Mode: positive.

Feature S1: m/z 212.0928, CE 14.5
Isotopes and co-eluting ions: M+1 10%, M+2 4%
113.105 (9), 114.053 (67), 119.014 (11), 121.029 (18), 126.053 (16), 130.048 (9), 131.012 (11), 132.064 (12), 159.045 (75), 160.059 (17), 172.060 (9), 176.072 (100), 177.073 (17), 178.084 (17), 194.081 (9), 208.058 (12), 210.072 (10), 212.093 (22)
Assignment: Precursor loses 2 H2O to 176.072, C3H9NO2 to 121.029. No formula scored well. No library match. Eluted at 12.4 min.

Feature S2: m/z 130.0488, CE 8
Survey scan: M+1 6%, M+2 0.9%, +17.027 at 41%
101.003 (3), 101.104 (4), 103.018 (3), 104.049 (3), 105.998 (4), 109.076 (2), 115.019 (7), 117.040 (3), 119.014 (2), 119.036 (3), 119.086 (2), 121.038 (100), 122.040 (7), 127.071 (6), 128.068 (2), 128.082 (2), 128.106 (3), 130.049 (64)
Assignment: Ion formula probably C5H8NO3+. A better scan would help confirm this. Eluted at 12.4 min.

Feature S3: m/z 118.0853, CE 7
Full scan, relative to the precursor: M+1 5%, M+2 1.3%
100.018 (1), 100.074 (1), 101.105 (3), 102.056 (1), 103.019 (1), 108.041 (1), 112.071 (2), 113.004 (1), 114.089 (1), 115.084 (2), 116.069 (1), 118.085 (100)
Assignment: Ion formula C5H12NO2+; adduct and structure open. Eluted at 12.4 min.

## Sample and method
Source: Homo sapiens
Mass spectrometer: Agilent 6550 QTOF
Method: HILIC positive mode
Material: follicular fluid
Clinical group: unexplained infertility
Sample: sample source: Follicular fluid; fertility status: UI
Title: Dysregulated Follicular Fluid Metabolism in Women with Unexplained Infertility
